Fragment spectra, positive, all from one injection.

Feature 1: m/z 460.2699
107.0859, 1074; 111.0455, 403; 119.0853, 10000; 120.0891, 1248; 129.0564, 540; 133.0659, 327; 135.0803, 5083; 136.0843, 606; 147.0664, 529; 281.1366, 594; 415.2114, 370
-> Low-mass fragments fit 119.0853 C9H11+, 107.0859 C8H11+. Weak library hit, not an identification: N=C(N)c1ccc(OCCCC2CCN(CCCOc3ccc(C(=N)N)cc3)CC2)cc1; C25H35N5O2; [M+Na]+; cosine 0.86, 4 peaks. RT = 6.3 min

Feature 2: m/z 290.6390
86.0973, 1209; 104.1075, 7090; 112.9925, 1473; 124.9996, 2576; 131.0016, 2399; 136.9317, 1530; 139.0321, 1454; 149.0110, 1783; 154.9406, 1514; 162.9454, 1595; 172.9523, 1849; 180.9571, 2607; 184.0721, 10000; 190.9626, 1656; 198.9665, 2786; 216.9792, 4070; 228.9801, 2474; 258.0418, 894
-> Unknown. RT = 6.5 min

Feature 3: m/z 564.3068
86.0969, 627 (C5H12N+); 91.0554, 211; 104.1075, 4355 (C5H14NO+); 146.9820, 2273 (C2H5NaO4P+); 184.0729, 479; 341.1800, 585; 359.2578, 477 (C23H35O3+); 381.2411, 270; 477.1751, 508; 505.2332, 10000 (C25H39NaO7P+ (C3H9N lost)); 506.2361, 3142; 507.2404, 547; 524.3090, 499; 525.3163, 211; 561.3005, 321; 561.7967, 250; 564.3070, 1500 (C28H48NNaO7P+ precursor)
-> Likely the lipid LPC 20:5 (C28H48NO7P, [M+Na]+). RT = 6.6 min

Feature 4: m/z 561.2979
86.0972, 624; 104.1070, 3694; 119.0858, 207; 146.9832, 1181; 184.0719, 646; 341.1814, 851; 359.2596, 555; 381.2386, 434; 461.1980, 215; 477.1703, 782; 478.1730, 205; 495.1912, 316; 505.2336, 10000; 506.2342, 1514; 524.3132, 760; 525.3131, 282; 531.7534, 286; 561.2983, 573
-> Precursor loses C4H8 to 505.2336. Low-mass fragments fit 104.1070 C5H14NO+, 86.0972 C5H12N+. Often a marker: 104.1070 (choline); isomers are possible. RT = 6.6 min

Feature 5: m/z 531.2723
93.0709, 1472 (C7H9+); 98.9847, 4158 (H4O4P+); 117.0698, 1400 (C9H9+); 119.0849, 1505 (C9H11+); 121.1018, 1547 (C9H13+); 129.0556, 2644 (C6H9O3+); 131.0851, 4233 (C10H11+); 133.1015, 2186 (C10H13+); 145.1000, 1775; 155.0106, 4756 (C3H8O5P+); 159.1171, 2281 (C12H15+); 173.0211, 4143 (C3H10O6P+); 201.1624, 2126; 247.0579, 1355 (C6H16O8P+); 267.2107, 1487 (C20H27+); 285.2205, 1392 (C20H29O+); 359.2583, 10000 (C23H35O3+); 360.2617, 2559
-> Tentatively the lipid LPG 20:5 (C26H43O9P, [M+H]+). RT = 6.6 min

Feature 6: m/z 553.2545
131.0877, 534; 176.9918, 2971 (C3H7NaO5P+); 195.0031, 6084 (C3H9NaO6P+); 269.0385, 1281; 359.2632, 1385; 360.2579, 579; 381.2436, 607 (C25H33O3+); 399.2520, 662; 461.2014, 1381; 479.2176, 1063 (C23H37NaO7P+ (C3H6O2 lost)); 535.2437, 468 (C26H41NaO8P+ (H2O lost)); 553.2550, 10000 (C26H43NaO9P+ precursor)
-> Tentatively the lipid LPG 20:5 (C26H43O9P, [M+Na]+). RT = 6.6 min

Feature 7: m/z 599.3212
71.0482, 482; 99.0448, 1647 (C5H7O2+); 171.0651, 1520 (C8H11O4+); 172.0640, 370; 173.0816, 1169 (C8H13O4+); 174.0862, 393; 215.0916, 10000 (C10H15O5+); 216.0893, 1300; 409.2930, 692; 427.3102, 636
-> Tentatively the lipid LPI 18:1 (C27H51O12P, [M+H]+). This scan alone may not settle the call. RT = 6.8 min

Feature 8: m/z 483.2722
83.0834, 210; 95.0867, 210; 98.9853, 815; 155.0103, 3259 (C3H8O5P+); 173.0224, 692; 237.2244, 408; 247.0568, 250; 311.2576, 10000 (C19H35O3+); 312.2610, 2229; 313.2731, 1043 (C19H37O3+)
-> Tentatively the lipid LPG 16:1 (C22H43O9P, [M+H]+). RT = 7.0 min

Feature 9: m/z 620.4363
89.0605, 3135 (C4H9O2+); 121.0653, 1891 (C8H9O+); 133.0863, 7666 (C6H13O3+); 147.0797, 1836 (C10H11O+); 165.0912, 3384 (C10H13O2+); 177.1130, 3691 (C8H17O4+); 233.1901, 7314 (C16H25O+); 234.1932, 1479; 277.2162, 10000 (C18H29O2+); 278.2193, 1791; 321.2438, 1718 (C20H33O3+); 477.9882, 1558; 491.2839, 1794 (C24H43O10+); 540.0067, 4158; 558.0187, 1364; 603.4109, 4026 (C32H59O10+ (NH3 lost)); 604.4132, 1453; 620.4367, 3596 (C32H62NO10+ precursor)
-> Tentatively Igepal CA, CC(C)(C)CC(C)(C)c1ccc(OCCOCCOCCOCCOCCOCCOCCOCCOCCO)cc1 (C32H58O10, [M+NH4]+). Likely class: Benzene and substituted derivatives. RT = 7.2 min.
Ranked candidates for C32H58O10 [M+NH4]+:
  0.51 Igepal CA, CC(C)(C)CC(C)(C)c1ccc(OCCOCCOCCOCCOCCOCCOCCOCCOCCO)cc1
  0.13 CCCCCCCCc1ccc(OCCOCCOCCOCCOCCOCCOCCOCCOCCO)cc1
  0.04 CC(C)CCCCCc1ccc(OCCOCCOCCOCCOCCOCCOCCOCCOCCO)cc1
  0.32 not listed

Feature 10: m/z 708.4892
89.0608, 3132 (C4H9O2+); 121.0657, 1681 (C8H9O+); 131.0721, 820; 133.0855, 8877 (C6H13O3+); 147.0792, 2751; 149.0944, 992; 165.0907, 2480 (C10H13O2+); 177.1130, 5688 (C8H17O4+); 209.1143, 931; 221.1405, 1316 (C13H19NO2+•); 233.1905, 6968 (C16H25O+); 234.1935, 1324; 277.2160, 10000 (C18H29O2+); 278.2198, 2046; 321.2433, 1431 (C20H33O3+); 691.4637, 3433 (C36H67O12+ (NH3 lost)); 692.4674, 1677; 708.4859, 6274 (C36H70NO12+ precursor)
-> Likely formula C36H66O12 ([M+NH4]+, ion C36H70NO12+). RT = 7.2 min.
Ranked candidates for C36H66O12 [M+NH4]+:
  0.44 Octoxynol-11, CC(C)(C)CC(C)(C)c1ccc(OCCOCCOCCOCCOCCOCCOCCOCCOCCOCCOCCO)cc1
  0.20 CCCCCCCCc1ccc(OCCOCCOCCOCCOCCOCCOCCOCCOCCOCCOCCO)cc1
  0.36 not listed

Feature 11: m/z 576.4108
89.0603, 3618 (C4H9O2+); 121.0648, 2859 (C8H9O+); 133.0854, 7173 (C6H13O3+); 147.0803, 2231 (C10H11O+); 149.0959, 859 (C10H13O+); 165.0916, 4231 (C10H13O2+); 177.1118, 3159 (C8H17O4+); 209.1177, 1844 (C12H17O3+); 221.1366, 762; 233.1897, 8623 (C16H25O+); 234.1936, 1855; 277.2162, 10000 (C18H29O2+); 278.2204, 2255; 321.2429, 1395; 447.2589, 2502 (C22H39O9+); 559.3815, 3652; 560.3860, 1394; 576.4105, 1907 (C30H58NO9+ precursor)
-> Tentatively Anapoe-X-114, CC(C)(C)CC(C)(C)c1ccc(OCCOCCOCCOCCOCCOCCOCCOCCO)cc1 (C30H54O9, [M+NH4]+). RT = 7.2 min.
Ranked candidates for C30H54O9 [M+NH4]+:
  0.59 Anapoe-X-114, CC(C)(C)CC(C)(C)c1ccc(OCCOCCOCCOCCOCCOCCOCCOCCO)cc1
  0.41 not listed

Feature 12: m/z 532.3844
89.0606, 3811; 121.0642, 5508 (C8H9O+); 133.0864, 7808; 134.0906, 699; 147.0785, 2712; 149.0959, 983 (C10H13O+); 163.1154, 677; 165.0895, 4541; 177.1136, 1965; 209.1189, 1687; 233.1897, 10000 (C16H25O+ from *CCOc1ccc(C(C)(C)CC(C)(C)C)cc1); 234.1922, 1327; 277.2162, 9717 (C18H29O2+ from *CCOCCOc1ccc(C(C)(C)CC(C)(C)C)cc1); 278.2186, 2336; 321.2406, 1517; 403.2332, 3330 (C20H35O8+ from *c1ccc(OCCOCCOCCOCCOCCOCCOCCO)cc1); 515.3563, 2189 (C28H51O8+ (NH3 lost)); 532.3898, 917 (C28H54NO8+ precursor)
-> [M+NH4]+ of C28H50O8, probably CC(C)(C)CC(C)(C)c1ccc(OCCOCCOCCOCCOCCOCCOCCO)cc1. RT = 7.3 min.
Ranked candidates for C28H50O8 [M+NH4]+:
  0.76 CC(C)(C)CC(C)(C)c1ccc(OCCOCCOCCOCCOCCOCCOCCO)cc1
  0.24 not listed

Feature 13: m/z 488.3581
89.0603, 3105; 121.0646, 5420 (C8H9O+); 133.0869, 5205; 147.0808, 2615 (C10H11O+); 165.0900, 4878; 233.1907, 10000 (C16H25O+); 277.2192, 6567; 278.2255, 2344; 313.2703, 3733; 359.2099, 3542
-> Tentative composition C26H50NO7+. The call may need more than this one scan. RT = 7.3 min.
Ranked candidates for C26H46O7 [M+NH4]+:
  0.28 CC(C)(C)CC(C)(C)c1ccc(OCCOCCOCCOCCOCCOCCO)cc1
  0.72 not listed

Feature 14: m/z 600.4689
89.0603, 4861 (C4H9O2+); 133.0856, 10000 (C6H13O3+); 134.0894, 841; 177.0868, 578; 177.1124, 4163 (C8H17O4+); 221.1386, 920 (C10H21O5+); 265.1638, 862 (C12H25O6+); 283.1746, 762 (C12H27O7+); 327.2032, 536 (C14H31O8+); 371.2249, 531; 415.2544, 5010 (C18H39O10+); 416.2556, 2007; 600.4648, 930 (C30H66NO10+ precursor)
-> Likely Polidocanol, CCCCCCCCCCCCOCCOCCOCCOCCOCCOCCOCCOCCOCCO or a close isomer (C30H62O10, [M+NH4]+). Likely class: Organooxygen compounds. RT = 7.7 min.
Ranked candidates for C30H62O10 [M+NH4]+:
  0.73 Polidocanol, CCCCCCCCCCCCOCCOCCOCCOCCOCCOCCOCCOCCOCCO
  0.27 not listed

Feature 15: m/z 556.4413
89.0602, 5889 (C4H9O2+); 133.0863, 10000 (C6H13O3+); 134.0928, 582; 177.1113, 5210; 178.1141, 759; 221.1393, 897 (C10H21O5+); 283.1740, 587; 327.2005, 1154 (C14H31O8+); 371.2259, 4939; 372.2314, 1227; 373.2366, 380
-> Likely Octaethylene glycol monododecyl ether, CCCCCCCCCCCCOCCOCCOCCOCCOCCOCCOCCOCCO or a close isomer (C28H58O9, [M+NH4]+). Likely class: Organooxygen compounds. RT = 7.7 min.
Ranked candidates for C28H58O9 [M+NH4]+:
  0.74 Octaethylene glycol monododecyl ether, CCCCCCCCCCCCOCCOCCOCCOCCOCCOCCOCCOCCO
  0.26 not listed

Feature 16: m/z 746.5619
89.0591, 3196 (C4H9O2+); 133.0866, 10000 (C6H13O3+); 134.0896, 734; 177.1123, 5142 (C8H17O4+); 184.0740, 2666 (C9H12O4+•); 221.1386, 644 (C10H21O5+); 247.2064, 750 (C17H27O+); 308.2958, 652 (C20H38NO+); 327.2009, 823 (C14H31O8+); 547.3339, 4597 (C24H51O13+); 548.3344, 1736; 575.4935, 1809; 576.5081, 872; 603.5361, 1141; 746.5647, 2690 (C37H80NO13+ precursor)
-> Tentative composition C37H80NO13+. RT = 8.0 min.
Ranked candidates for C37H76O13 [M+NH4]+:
  0.36 CCCCCCCCCCCCCOCCOCCOCCOCCOCCOCCOCCOCCOCCOCCOCCOCCO
  0.64 not listed

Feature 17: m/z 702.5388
89.0592, 3191 (C4H9O2+); 133.0857, 10000 (C6H13O3+); 134.0888, 1592; 175.0932, 513; 177.1097, 5229; 184.0740, 684; 221.1370, 1171; 291.2376, 559; 371.2330, 526; 459.2844, 526; 503.3057, 5430 (C22H47O12+); 504.3106, 2131; 702.5406, 1757 (C35H76NO12+ precursor)
-> Tentative composition C35H76NO12+. This scan alone may not settle the call. RT = 8.1 min.
Ranked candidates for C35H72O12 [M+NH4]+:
  0.22 CCCCCCCCCCCCCOCCOCCOCCOCCOCCOCCOCCOCCOCCOCCOCCO
  0.04 CC(C)CCCCCCCCCCOCCOCCOCCOCCOCCOCCOCCOCCOCCOCCOCCO
  0.74 not listed

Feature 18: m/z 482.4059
89.0601, 6665; 133.0854, 10000; 134.0861, 1141; 151.1006, 898; 177.1123, 3926; 178.1136, 737; 239.1508, 1779; 283.1762, 7612 (C12H27O7+); 284.1740, 925; 480.5430, 1743
-> Likely formula C25H52O7 ([M+NH4]+, ion C25H56NO7+). Likely class: Organooxygen compounds. RT = 8.2 min.
Ranked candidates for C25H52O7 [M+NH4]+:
  0.27 CCCCCCCCCCCCCOCCOCCOCCOCCOCCOCCO
  0.08 CCCCCCCCCCCC(C)OCCOCCOCCOCCOCCOCCO (in silico)
  0.65 not listed

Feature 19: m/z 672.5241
89.0604, 3647 (C4H9O2+); 133.0863, 10000 (C6H13O3+); 177.1105, 3735; 178.1145, 1072; 221.1393, 1335 (C10H21O5+); 309.1953, 694; 459.2333, 870; 459.2774, 5942; 460.2801, 1573; 672.5233, 1486 (C34H74NO11+ precursor)
-> Likely formula C34H70O11 ([M+NH4]+, ion C34H74NO11+). Likely class: Organooxygen compounds. This scan alone may not settle the call. RT = 8.4 min.
Ranked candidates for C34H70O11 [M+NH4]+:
  0.35 CCCCCCCCCCCCCCOCCOCCOCCOCCOCCOCCOCCOCCOCCOCCO
  0.65 not listed

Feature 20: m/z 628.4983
87.0458, 636; 89.0600, 3809 (C4H9O2+); 133.0857, 10000 (C6H13O3+); 134.0884, 863; 175.0993, 908; 177.1115, 4587 (C8H17O4+); 221.1362, 992; 339.2226, 659; 357.2307, 643; 371.2297, 840; 415.2545, 8076 (C18H39O10+); 416.2593, 1340; 628.4977, 1045 (C32H70NO10+ precursor)
-> Likely formula C32H66O10 ([M+NH4]+, ion C32H70NO10+). Likely class: Organooxygen compounds. RT = 8.5 min.
Ranked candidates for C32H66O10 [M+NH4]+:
  0.29 CCCCCCCCCCCCCCOCCOCCOCCOCCOCCOCCOCCOCCOCCO
  0.04 CCCCCCCCCCCCC(C)OCCOCCOCCOCCOCCOCCOCCOCCOCCO (in silico)
  0.67 not listed

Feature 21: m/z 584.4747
89.0591, 4851 (C4H9O2+); 133.0858, 10000 (C6H13O3+); 177.1128, 6948 (C8H17O4+); 221.1400, 829; 283.1711, 887; 327.2040, 772; 353.2128, 743; 371.2260, 6396; 372.2354, 1239; 504.3486, 743; 584.4712, 925 (C30H66NO9+ precursor)
-> [M+NH4]+ of C30H62O9; a weak lead is CCCCCCCCCCCCCCOCCOCCOCCOCCOCCOCCOCCOCCO or something close to it. This scan alone may not settle the call. RT = 8.5 min.
Ranked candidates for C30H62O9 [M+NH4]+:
  0.52 CCCCCCCCCCCCCCOCCOCCOCCOCCOCCOCCOCCOCCO
  0.48 not listed

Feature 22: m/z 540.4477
89.0603, 4585; 133.0867, 10000; 134.0884, 698; 177.1120, 4695; 327.2029, 7256 (C14H31O8+); 328.2072, 1313
-> [M+NH4]+ of C28H58O8; a weak lead is CCCCCCCCCCCCCCOCCOCCOCCOCCOCCOCCOCCO or something close to it. Likely class: Organooxygen compounds. RT = 8.5 min.
Ranked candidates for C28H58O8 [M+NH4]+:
  0.59 CCCCCCCCCCCCCCOCCOCCOCCOCCOCCOCCOCCO
  0.41 not listed

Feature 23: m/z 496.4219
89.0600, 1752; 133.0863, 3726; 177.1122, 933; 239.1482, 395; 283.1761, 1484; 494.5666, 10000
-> Likely formula C26H54O7 ([M+NH4]+, ion C26H58NO7+). RT = 8.5 min

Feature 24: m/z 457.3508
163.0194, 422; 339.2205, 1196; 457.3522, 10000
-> Ion formula C24H50NaO6+; adduct and structure open. Another ion of the same compound would help confirm this. RT = 8.6 min

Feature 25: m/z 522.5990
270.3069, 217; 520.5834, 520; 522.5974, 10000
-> Ion formula C36H76N+; adduct and structure open. This scan alone may not settle the call. RT = 9.5 min

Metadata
Source given for the study: food metagenome
Mass spectrometer: maXis
Study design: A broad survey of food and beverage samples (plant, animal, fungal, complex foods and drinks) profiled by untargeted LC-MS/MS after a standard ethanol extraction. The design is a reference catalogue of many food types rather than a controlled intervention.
Setting: solid material, frozen
Material: Seaweed_raw
Extract: ethanol-water (19:1)
Method: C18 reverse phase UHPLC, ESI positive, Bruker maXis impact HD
Food category: food_source_NOS
Title: GFOP - Food - Beverage - Data set 1
Keywords: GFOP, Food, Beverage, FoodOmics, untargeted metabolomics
